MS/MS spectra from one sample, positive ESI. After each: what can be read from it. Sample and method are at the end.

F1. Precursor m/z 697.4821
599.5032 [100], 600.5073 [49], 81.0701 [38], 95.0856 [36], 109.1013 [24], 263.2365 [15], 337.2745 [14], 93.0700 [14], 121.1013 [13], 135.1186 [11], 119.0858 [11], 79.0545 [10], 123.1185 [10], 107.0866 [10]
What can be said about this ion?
Tentatively the lipid PA 36:4 (C39H69O8P, [M+H]+). (p = 0.57). tR 6.1 min.
Peak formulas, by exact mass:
  m/z 79.0545 C6H7+
  m/z 81.0701 C6H9+
  m/z 93.0700 C7H9+
  m/z 95.0856 C7H11+
  m/z 107.0866 C8H11+
  m/z 109.1013 C8H13+
  m/z 119.0858 C9H11+
  m/z 121.1013 C9H13+
  m/z 263.2365 C18H31O+
  m/z 337.2745 C21H37O3+
  m/z 599.5032 C39H67O4+ (H3PO4 lost)

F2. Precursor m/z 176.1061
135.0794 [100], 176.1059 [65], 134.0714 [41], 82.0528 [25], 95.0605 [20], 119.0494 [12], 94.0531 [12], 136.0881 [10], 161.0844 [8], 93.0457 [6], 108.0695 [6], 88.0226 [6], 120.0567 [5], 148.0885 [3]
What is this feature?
Best ion formula, uncertain: C11H14NO+. A better scan would help confirm this. tR 6.2 min.

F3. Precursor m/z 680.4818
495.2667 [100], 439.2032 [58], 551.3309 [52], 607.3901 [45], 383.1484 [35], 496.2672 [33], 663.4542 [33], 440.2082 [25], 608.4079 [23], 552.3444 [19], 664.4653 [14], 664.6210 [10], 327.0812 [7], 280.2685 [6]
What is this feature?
[M+NH4]+ of C42H63O4P, probably Tris(2,4-di-tert-butylphenyl)phosphate, CC(C)(C)c1ccc(OP(=O)(Oc2ccc(C(C)(C)C)cc2C(C)(C)C)Oc2ccc(C(C)(C)C)cc2C(C)(C)C)c(C(C)(C)C)c1. Likely class: Organic phosphoric acids and derivatives. (p = 0.83). tR 6.1 min.
Peak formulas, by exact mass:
  m/z 439.2032 C26H32O4P+
  m/z 495.2667 C30H40O4P+ (C12H27N lost)
  m/z 551.3309 C34H48O4P+ (C8H19N lost)
  m/z 607.3901 C38H56O4P+ (C4H11N lost)
  m/z 663.4542 C42H64O4P+ (NH3 lost)
  m/z 664.4653 C42H65O4P+•
Structure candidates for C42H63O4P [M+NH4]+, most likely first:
  Tris(2,4-di-tert-butylphenyl)phosphate, CC(C)(C)c1ccc(OP(=O)(Oc2ccc(C(C)(C)C)cc2C(C)(C)C)Oc2ccc(C(C)(C)C)cc2C(C)(C)C)c(C(C)(C)C)c1, p=83%
  none of these, p=17%

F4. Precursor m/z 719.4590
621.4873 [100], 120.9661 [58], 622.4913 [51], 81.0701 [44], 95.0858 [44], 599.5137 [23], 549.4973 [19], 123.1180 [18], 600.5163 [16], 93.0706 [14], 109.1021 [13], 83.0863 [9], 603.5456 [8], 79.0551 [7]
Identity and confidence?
Best ion formula, uncertain: C39H69NaO8P+. (p = 0.55). tR 6.1 min.
Peak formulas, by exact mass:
  m/z 79.0551 C6H7+
  m/z 81.0701 C6H9+
  m/z 83.0863 C6H11+
  m/z 93.0706 C7H9+
  m/z 95.0858 C7H11+
  m/z 109.1021 C8H13+
  m/z 123.1180 C9H15+
  m/z 621.4873 C39H66NaO4+ (H3PO4 lost)
  m/z 622.4913 C39H67NaO4+•

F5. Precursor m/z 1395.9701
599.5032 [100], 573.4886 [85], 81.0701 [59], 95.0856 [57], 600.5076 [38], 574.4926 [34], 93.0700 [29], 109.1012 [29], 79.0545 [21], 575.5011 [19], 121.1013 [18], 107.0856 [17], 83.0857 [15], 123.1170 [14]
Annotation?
The ion is C76H142NaO16P2+. Likely class: Glycerophospholipids. This ion alone may not settle the call. (p = 0.97). tR 6.1 min.
Peak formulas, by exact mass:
  m/z 79.0545 C6H7+
  m/z 81.0701 C6H9+
  m/z 83.0857 C6H11+
  m/z 93.0700 C7H9+
  m/z 95.0856 C7H11+
  m/z 107.0856 C8H11+
  m/z 109.1012 C8H13+
  m/z 121.1013 C9H13+
  m/z 123.1170 C9H15+

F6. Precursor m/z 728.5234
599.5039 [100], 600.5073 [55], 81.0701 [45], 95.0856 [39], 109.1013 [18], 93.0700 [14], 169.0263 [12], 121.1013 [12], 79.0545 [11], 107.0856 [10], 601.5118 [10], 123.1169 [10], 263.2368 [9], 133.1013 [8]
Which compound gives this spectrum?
[M+NH4]+ of C40H71O8P; probably CCCCCC=CCC=CCCCCCCCC(=O)OCC(COP(=O)(O)OC)OC(=O)CCCCCCCC=CCC=CCCCCC or a near isomer. (p = 0.72). tR 6.1 min.
Peak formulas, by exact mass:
  m/z 79.0545 C6H7+
  m/z 81.0701 C6H9+
  m/z 93.0700 C7H9+
  m/z 95.0856 C7H11+
  m/z 107.0856 C8H11+
  m/z 109.1013 C8H13+
  m/z 121.1013 C9H13+
  m/z 123.1169 C9H15+
  m/z 133.1013 C10H13+
  m/z 169.0263 C4H10O5P+
  m/z 263.2368 C18H31O+
  m/z 599.5039 C39H67O4+ (CH8NO4P lost)
Structure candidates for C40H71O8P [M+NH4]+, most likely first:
  CCCCCC=CCC=CCCCCCCCC(=O)OCC(COP(=O)(O)OC)OC(=O)CCCCCCCC=CCC=CCCCCC, p=72%
  CCC=CCC=CCC=CCCCCCCCCCC(=O)OC(COC(=O)CCCCCCCC=CCCCCCC)COP(=O)(O)OC, p=3%
  none of these, p=25%

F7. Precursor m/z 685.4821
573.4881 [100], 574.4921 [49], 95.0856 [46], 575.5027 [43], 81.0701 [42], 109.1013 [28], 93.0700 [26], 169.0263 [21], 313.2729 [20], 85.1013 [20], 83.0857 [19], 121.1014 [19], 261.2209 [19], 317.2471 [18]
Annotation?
Tentatively CCC=CCC=CCC=CCCCCCCCC(=O)OC(COC(=O)CCCCCCCCCCCCCCC)COP(=O)(O)OC or a related isomer (C38H69O8P, [M+H]+). (p = 0.53). tR 6.1 min.
Peak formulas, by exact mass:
  m/z 81.0701 C6H9+
  m/z 83.0857 C6H11+
  m/z 85.1013 C6H13+
  m/z 93.0700 C7H9+
  m/z 95.0856 C7H11+
  m/z 109.1013 C8H13+
  m/z 121.1014 C9H13+
  m/z 169.0263 C4H10O5P+
  m/z 261.2209 C18H29O+
  m/z 313.2729 C19H37O3+
  m/z 317.2471 C21H33O2+
  m/z 573.4881 C37H65O4+ (CH5O4P lost)
  m/z 575.5027 C37H67O4+ (CH3O4P lost)
Structure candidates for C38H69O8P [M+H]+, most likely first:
  CCC=CCC=CCC=CCCCCCCCC(=O)OC(COC(=O)CCCCCCCCCCCCCCC)COP(=O)(O)OC, p=53%
  CCC=CCC=CCC=CCCCCCCCC(=O)OCC(COP(=O)(O)OC)OC(=O)CCCCCCCCCCCCCCC (in silico), p=3%
  none of these, p=44%

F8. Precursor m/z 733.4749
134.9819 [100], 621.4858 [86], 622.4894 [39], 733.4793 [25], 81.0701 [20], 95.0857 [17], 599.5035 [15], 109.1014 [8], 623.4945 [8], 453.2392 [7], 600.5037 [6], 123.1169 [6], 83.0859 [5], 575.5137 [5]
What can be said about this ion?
Tentatively CCCCCC=CCC=CCCCCCCCC(=O)OCC(COP(=O)(O)OC)OC(=O)CCCCCCCC=CCC=CCCCCC or a related isomer (C40H71O8P, [M+Na]+). A better scan would help confirm this. (p = 0.53). tR 6.1 min.
Peak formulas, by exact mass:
  m/z 81.0701 C6H9+
  m/z 83.0859 C6H11+
  m/z 95.0857 C7H11+
  m/z 109.1014 C8H13+
  m/z 123.1169 C9H15+
  m/z 134.9819 CH5NaO4P+
  m/z 575.5137 C39H68NaO+ (CH3O7P lost)
  m/z 733.4793 precursor
Structure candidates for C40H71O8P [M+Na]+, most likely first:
  CCCCCC=CCC=CCCCCCCCC(=O)OCC(COP(=O)(O)OC)OC(=O)CCCCCCCC=CCC=CCCCCC, p=53%
  CCC=CCC=CCC=CCCCCCCCCCC(=O)OC(COC(=O)CCCCCCCC=CCCCCCC)COP(=O)(O)OC, p=3%
  none of these, p=44%

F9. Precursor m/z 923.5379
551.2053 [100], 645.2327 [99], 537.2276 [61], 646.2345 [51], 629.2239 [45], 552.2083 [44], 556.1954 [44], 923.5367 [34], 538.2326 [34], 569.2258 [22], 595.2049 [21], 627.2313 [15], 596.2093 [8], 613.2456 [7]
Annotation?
Best ion formula, uncertain: C55H72N4NaO7+. This ion alone may not settle the call. (p = 0.62). tR 6.1 min.
Peak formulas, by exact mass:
  m/z 595.2049 C35H30N3NaO5+•
  m/z 627.2313 C36H34N3NaO6+•
  m/z 629.2239 C36H34N2NaO7+
  m/z 923.5367 precursor

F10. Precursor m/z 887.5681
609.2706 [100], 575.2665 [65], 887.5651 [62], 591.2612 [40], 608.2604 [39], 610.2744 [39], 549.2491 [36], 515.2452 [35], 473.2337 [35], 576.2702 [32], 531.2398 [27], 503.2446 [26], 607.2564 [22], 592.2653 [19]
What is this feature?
Best ion formula, uncertain: C55H75N4O6+. Likely class: Tetrapyrroles and derivatives. (p = 0.58). tR 6.2 min.
Peak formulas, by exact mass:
  m/z 531.2398 C33H31N4O3+
  m/z 549.2491 C33H33N4O4+
  m/z 575.2665 C35H35N4O4+
  m/z 591.2612 C35H35N4O5+
  m/z 607.2564 C35H35N4O6+
  m/z 608.2604 C35H36N4O6+•
  m/z 609.2706 C35H37N4O6+
  m/z 887.5651 precursor
Structure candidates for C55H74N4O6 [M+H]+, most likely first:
  Bacteriochlorophyll B, CC=C1c2cc3[nH]c4c(c3C)C(=O)C(C(=O)OC)c4c3nc(cc4[nH]c(cc(n2)C1C)c(C(C)=O)c4C)C(C)C3CCC(=O)OCC=C(C)CCCC(C)CCCC(C)CCCC(C)C, p=18%
  C=Cc1c2[nH]c(c1C)C=C1NC(=C3c4[nH]c(c(C)c4C(=O)C3C(=O)OC)C=c3[nH]c(c(C=O)c3CC)=C2)C(CCC(=O)OCC=C(C)CCCC(C)CCCC(C)CCCC(C)C)C1C, p=4%
  none of these, p=78%

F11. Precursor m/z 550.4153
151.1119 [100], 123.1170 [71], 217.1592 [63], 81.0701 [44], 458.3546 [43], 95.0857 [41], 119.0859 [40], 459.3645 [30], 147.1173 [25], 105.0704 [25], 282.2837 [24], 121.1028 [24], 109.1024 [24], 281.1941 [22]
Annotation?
Fragments with one fitting formula: 147.1173 C11H15+, 123.1170 C9H15+, 119.0859 C9H11+, 109.1024 C8H13+, 105.0704 C8H9+, 95.0857 C7H11+, 81.0701 C6H9+. tR 6.1 min.

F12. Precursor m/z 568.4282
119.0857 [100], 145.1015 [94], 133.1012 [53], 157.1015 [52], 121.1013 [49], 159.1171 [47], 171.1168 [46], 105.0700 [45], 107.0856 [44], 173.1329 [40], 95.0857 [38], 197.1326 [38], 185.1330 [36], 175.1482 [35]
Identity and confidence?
Formula candidates: C36H59NO2P+ (score 0.08, explains 100%). Fragments with one fitting formula: 173.1329 C13H17+, 171.1168 C13H15+, 159.1171 C12H15+, 157.1015 C12H13+, 145.1015 C11H13+, 133.1012 C10H13+, 121.1013 C9H13+, 119.0857 C9H11+, 107.0856 C8H11+, 105.0700 C8H9+, 95.0857 C7H11+. tR 6.1 min.

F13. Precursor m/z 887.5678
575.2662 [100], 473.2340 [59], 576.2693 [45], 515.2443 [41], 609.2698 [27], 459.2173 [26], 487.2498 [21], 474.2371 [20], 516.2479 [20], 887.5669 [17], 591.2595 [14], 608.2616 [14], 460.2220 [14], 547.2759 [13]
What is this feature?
Best ion formula, uncertain: C55H75N4O6+. (p = 0.68). tR 6.1 min.
Peak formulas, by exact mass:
  m/z 460.2220 C27H30N3O4+
  m/z 547.2759 C36H37NO4+•
  m/z 575.2662 C35H35N4O4+
  m/z 591.2595 C35H35N4O5+
  m/z 608.2616 C35H36N4O6+•
  m/z 609.2698 C35H37N4O6+
  m/z 887.5669 precursor

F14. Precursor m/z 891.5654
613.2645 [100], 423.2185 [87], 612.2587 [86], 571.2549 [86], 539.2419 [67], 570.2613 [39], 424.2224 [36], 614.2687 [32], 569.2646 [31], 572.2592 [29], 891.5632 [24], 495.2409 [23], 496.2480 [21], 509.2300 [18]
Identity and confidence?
Unassigned. tR 6.2 min.

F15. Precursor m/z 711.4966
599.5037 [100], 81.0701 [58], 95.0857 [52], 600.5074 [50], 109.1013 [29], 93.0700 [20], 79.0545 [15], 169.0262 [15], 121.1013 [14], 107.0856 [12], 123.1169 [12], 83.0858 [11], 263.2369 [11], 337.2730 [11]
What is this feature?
Tentatively CCCCCC=CCC=CCCCCCCCC(=O)OCC(COP(=O)(O)OC)OC(=O)CCCCCCCC=CCC=CCCCCC or a related isomer (C40H71O8P, [M+H]+). Likely class: Glycerophospholipids. (p = 0.56). tR 6.1 min.
Peak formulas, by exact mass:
  m/z 79.0545 C6H7+
  m/z 81.0701 C6H9+
  m/z 83.0858 C6H11+
  m/z 93.0700 C7H9+
  m/z 95.0857 C7H11+
  m/z 107.0856 C8H11+
  m/z 109.1013 C8H13+
  m/z 121.1013 C9H13+
  m/z 123.1169 C9H15+
  m/z 169.0262 C4H10O5P+
  m/z 263.2369 C18H31O+
  m/z 337.2730 C21H37O3+
  m/z 599.5037 C39H67O4+ (CH5O4P lost)
Structure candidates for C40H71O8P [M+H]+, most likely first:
  CCCCCC=CCC=CCCCCCCCC(=O)OCC(COP(=O)(O)OC)OC(=O)CCCCCCCC=CCC=CCCCCC, p=56%
  none of these, p=44%

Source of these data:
Source: Zea mays
MS platform: Q-Exactive
Preparation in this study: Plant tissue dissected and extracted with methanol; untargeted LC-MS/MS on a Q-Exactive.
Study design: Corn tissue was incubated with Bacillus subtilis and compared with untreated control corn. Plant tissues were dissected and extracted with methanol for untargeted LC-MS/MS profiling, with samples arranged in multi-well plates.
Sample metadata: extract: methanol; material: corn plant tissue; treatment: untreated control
Title: Corn-Bacillus Interaction V
Repository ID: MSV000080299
